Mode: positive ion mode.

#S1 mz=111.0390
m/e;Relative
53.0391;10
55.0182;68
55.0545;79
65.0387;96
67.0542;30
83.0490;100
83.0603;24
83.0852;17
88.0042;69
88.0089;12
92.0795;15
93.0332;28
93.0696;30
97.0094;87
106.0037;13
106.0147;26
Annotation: Unassigned. It comes off at 532 s.

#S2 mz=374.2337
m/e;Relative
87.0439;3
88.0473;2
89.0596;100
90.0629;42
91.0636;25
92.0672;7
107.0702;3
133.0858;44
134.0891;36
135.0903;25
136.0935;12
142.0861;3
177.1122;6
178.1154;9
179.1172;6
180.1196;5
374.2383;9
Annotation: Fragments with one fitting formula: 133.0858 C6H13O3+, 89.0596 C4H9O2+. It comes off at 542 s.

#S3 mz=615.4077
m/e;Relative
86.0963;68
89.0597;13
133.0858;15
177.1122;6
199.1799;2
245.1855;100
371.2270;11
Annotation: Fragments with one fitting formula: 133.0858 C6H13O3+, 89.0597 C4H9O2+, 86.0963 C5H12N+. It comes off at 543 s.

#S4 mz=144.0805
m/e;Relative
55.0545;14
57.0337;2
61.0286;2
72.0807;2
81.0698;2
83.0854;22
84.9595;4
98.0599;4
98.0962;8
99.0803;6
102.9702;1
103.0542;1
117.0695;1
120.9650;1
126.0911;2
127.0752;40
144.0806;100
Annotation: Tentative composition C10H10N+. May be an in-source fragment. It comes off at 540 s.

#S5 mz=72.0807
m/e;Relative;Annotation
53.0389;2;
55.0545;64;C4H7+ (NH3 lost)
56.0497;2;
57.0576;25;
72.0807;100;C4H10N+ precursor
Annotation: Likely formula C4H9N ([M+H]+, ion C4H10N+). (p = 0.92). It comes off at 542 s.
Ranked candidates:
  Pyrrolidine, C1CCNC1 as [M+H]+, p=38%
  1-amino-2-methylpropan-2-ol, CC(C)(O)CN as [M+H-H2O]+, p=5%
  not listed, p=57%

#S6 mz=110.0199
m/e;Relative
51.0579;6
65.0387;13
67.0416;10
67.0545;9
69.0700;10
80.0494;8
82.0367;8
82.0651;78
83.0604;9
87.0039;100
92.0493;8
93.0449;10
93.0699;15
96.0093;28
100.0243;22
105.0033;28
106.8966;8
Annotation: Likely magnesium adduct ion: MgC2H4N3O+. A better scan would help confirm this. (p = 0.90). It comes off at 529 s.

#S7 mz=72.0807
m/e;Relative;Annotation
53.0389;2;
55.0545;67;C4H7+ (NH3 lost)
56.0497;1;
57.0576;24;
72.0807;100;C4H10N+ precursor
Annotation: Likely formula C4H9N ([M+H]+, ion C4H10N+). (p = 0.92). It comes off at 533 s.
Ranked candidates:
  Pyrrolidine, C1CCNC1 as [M+H]+, p=38%
  1-amino-2-methylpropan-2-ol, CC(C)(O)CN as [M+H-H2O]+, p=5%
  not listed, p=57%

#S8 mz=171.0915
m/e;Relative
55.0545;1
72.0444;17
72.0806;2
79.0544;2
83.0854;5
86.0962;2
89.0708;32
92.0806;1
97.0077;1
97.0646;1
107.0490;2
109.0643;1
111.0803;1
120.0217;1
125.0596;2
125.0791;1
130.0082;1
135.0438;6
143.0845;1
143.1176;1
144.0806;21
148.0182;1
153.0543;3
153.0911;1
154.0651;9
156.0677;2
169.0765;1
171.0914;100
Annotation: Tentative composition C11H11N2+. This spectrum alone may not be enough to confirm it. It comes off at 536 s.

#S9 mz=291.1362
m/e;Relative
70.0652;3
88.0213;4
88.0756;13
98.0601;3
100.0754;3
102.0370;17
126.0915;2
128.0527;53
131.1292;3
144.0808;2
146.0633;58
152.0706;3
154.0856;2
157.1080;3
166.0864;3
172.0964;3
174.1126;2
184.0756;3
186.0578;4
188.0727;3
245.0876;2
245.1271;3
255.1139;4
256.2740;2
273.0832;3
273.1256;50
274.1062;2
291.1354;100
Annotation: Mass differences fit H2O to 273.1256. Ranked ion formulas (unconfirmed): C12H23N2O4S+, score 0.68. The first would be C12H22N2O4S as [M+H]+. If C12H23N2O4S+: assigned ions: 273.1256 C12H21N2O3S+, 188.0727 C8H14NO2S+, 186.0578 C8H12NO2S+, 172.0964 C8H14NO3+, 166.0864 C9H12NO2+, 152.0706 C8H10NO2+, 146.0633 C6H12NOS+, 128.0527 C6H10NS+, 102.0370 C4H8NS+, 100.0754 C5H10NO+, 98.0601 C5H8NO+, 88.0756 C4H10NO+, 88.0213 C3H6NS+, 70.0652 C4H8N+. It comes off at 538 s.

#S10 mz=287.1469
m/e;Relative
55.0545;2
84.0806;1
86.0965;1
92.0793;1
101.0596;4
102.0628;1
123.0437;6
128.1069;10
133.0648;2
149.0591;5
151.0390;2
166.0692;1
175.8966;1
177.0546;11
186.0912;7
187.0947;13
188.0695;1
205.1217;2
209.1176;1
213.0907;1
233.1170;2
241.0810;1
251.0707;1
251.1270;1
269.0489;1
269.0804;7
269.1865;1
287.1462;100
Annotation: Tentative composition C17H20NO3+. What was isolated is the M+1 isotope of that ion. (p = 0.84). It comes off at 539 s.

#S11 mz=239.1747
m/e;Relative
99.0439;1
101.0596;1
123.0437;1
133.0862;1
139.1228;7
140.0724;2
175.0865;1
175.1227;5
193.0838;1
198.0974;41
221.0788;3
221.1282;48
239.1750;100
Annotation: Composition C13H23N2O2+; not identified further. Another ion of the same compound would help confirm this. It comes off at 536 s.

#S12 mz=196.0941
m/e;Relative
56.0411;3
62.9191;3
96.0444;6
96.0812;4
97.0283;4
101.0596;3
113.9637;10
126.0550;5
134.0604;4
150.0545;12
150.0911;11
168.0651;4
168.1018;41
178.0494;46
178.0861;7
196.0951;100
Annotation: Tentative composition C8H15NNaO3+. Another ion of the same compound would help confirm this. It comes off at 529 s.

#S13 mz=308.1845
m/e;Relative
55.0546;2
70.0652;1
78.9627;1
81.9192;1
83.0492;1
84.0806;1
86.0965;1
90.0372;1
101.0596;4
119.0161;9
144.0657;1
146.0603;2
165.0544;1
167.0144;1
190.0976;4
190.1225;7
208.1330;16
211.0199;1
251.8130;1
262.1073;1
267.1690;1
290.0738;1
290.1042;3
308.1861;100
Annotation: Fragments with one fitting formula: 144.0657 C6H10NO3+, 101.0596 C5H9O2+, 86.0965 C5H12N+, 84.0806 C5H10N+, 83.0492 C5H7O+, 70.0652 C4H8N+, 55.0546 C4H7+. It comes off at 535 s.

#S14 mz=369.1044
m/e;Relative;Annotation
56.0254;2;
57.9153;3;
70.0652;3;C4H8N+
84.0807;4;C5H10N+
109.1010;5;C8H13+
126.0913;3;C7H12NO+
130.0861;6;C6H12NO2+
137.1767;3;
144.1015;14;C7H14NO2+
147.1160;3;C11H15+
156.8138;3;
198.0753;4;C9H12NO4+
323.1627;3;
325.1161;6;C16H18N2NaO4+ (CO2 lost)
333.8862;3;
351.1917;4;
369.1053;100;C17H18N2NaO6+ precursor
Annotation: Tentative composition C17H18N2NaO6+. Another ion of the same compound would help confirm this. (p = 0.71). It comes off at 538 s.

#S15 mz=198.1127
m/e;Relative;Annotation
55.0546;3;C4H7+
70.0651;5;C4H8N+
83.0492;2;C5H7O+
91.0539;2;C7H7+
92.0803;1;
98.0600;11;C5H8NO+
101.0599;7;C5H9O2+ (C5H7NO lost)
110.0604;2;C6H8NO+ (C4H8O2 lost)
112.0770;2;
134.0966;3;C9H12N+ (CH2O2 + H2O lost)
136.0755;5;C8H10NO+ (C2H6O2 lost)
138.0554;2;C7H8NO2+ (C3H8O lost)
138.0657;2;
140.0727;31;
152.0157;3;
152.0704;5;C8H10NO2+ (C2H6O lost)
152.1067;30;C9H14NO+ (CH2O2 lost)
156.1013;3;C8H14NO2+ (C2H2O lost)
157.1054;7;
170.1171;3;C9H16NO2+ (CO lost)
180.0648;6;
180.1016;13;C10H14NO2+ (H2O lost)
181.0715;4;
198.1123;100;C10H16NO3+ precursor
Annotation: Likely formula C10H15NO3 ([M+H]+, ion C10H16NO3+). (p = 0.74). It comes off at 533 s.

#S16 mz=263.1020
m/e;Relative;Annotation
70.0651;7;C4H8N+
91.0540;5;C7H7+
116.0705;100;C5H10NO2+
120.0806;70;C8H10N+
130.0651;4;C9H8N+
175.0863;15;C10H11N2O+ (C3H4O3 lost)
203.0812;28;C11H11N2O2+ (C2H4O2 lost)
245.0916;61;C13H13N2O3+ (H2O lost)
263.1032;6;C13H15N2O4+ precursor
Annotation: [M+H]+ of C13H14N2O4; a weak lead is O=C(O)CC1NC(=O)C(Cc2ccccc2)NC1=O or something close to it. Class: Carboxylic acids and derivatives. (p = 0.66). It comes off at 539 s.
Ranked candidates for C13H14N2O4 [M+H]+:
  O=C(O)CC1NC(=O)C(Cc2ccccc2)NC1=O, p=66%
  6-amino-3-benzyl-1,4-oxazocane-2,5,8-trione, NC1CC(=O)OC(=O)C(Cc2ccccc2)NC1=O, p=6%
  not listed, p=28%

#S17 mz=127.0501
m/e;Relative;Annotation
53.0390;2;C4H5+ (CH2N2O2 lost)
55.0181;3;C3H3O+ (C2H4N2O lost)
55.0545;3;C4H7+ (CN2O2 lost)
56.0498;2;C3H6N+ (C2HNO2 lost)
57.0339;2;C3H5O+ (C2H2N2O lost)
57.9349;1;
67.9349;2;
71.0491;4;C4H7O+ (CN2O lost)
81.0335;4;
81.0446;10;C4H5N2+ (CH2O2 lost)
81.0700;6;
82.0284;2;C4H4NO+ (CH3NO lost)
83.0491;1;
84.0442;5;C4H6NO+ (HNCO lost)
84.9596;2;
85.0282;1;C4H5O2+ (CH2N2 lost)
85.0646;1;
95.0493;1;
99.0439;4;
99.0998;1;
109.0284;3;
109.0396;6;C5H5N2O+ (H2O lost)
109.0457;1;
109.0645;2;
109.1011;1;
110.0236;20;C5H4NO2+ (NH3 lost)
116.9718;1;
127.0500;100;C5H7N2O2+ precursor
Annotation: Likely Thymine, Cc1cnc(O)nc1O (C5H6N2O2, [M+H]+). Class: Diazines. (p = 0.86). It comes off at 537 s.
Ranked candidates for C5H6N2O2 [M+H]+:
  Thymine, Cc1cnc(O)nc1O, p=86%
  not listed, p=14%

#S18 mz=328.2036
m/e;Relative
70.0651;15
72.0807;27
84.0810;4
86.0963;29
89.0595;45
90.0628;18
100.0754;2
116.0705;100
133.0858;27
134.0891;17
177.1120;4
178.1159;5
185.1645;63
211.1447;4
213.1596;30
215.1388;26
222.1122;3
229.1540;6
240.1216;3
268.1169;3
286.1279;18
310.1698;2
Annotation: Fragments with one fitting formula: 116.0705 C5H10NO2+, 89.0595 C4H9O2+, 86.0963 C5H12N+, 72.0807 C4H10N+, 70.0651 C4H8N+. It comes off at 530 s.

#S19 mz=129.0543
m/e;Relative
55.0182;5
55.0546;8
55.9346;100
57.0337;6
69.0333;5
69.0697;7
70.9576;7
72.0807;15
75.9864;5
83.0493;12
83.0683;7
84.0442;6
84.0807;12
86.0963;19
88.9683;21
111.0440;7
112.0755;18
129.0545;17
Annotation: Mass differences fit CH2O2 to 83.0493. Fragments with one fitting formula: 111.0440 C6H7O2+, 84.0442 C4H6NO+, 83.0493 C5H7O+, 69.0697 C5H9+, 57.0337 C3H5O+, 55.0546 C4H7+. It comes off at 529 s.

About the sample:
Organism: Homo sapiens
Treatment: vegan diet
Method: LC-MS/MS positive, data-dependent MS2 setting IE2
Extract: wet
Material: stool
Title: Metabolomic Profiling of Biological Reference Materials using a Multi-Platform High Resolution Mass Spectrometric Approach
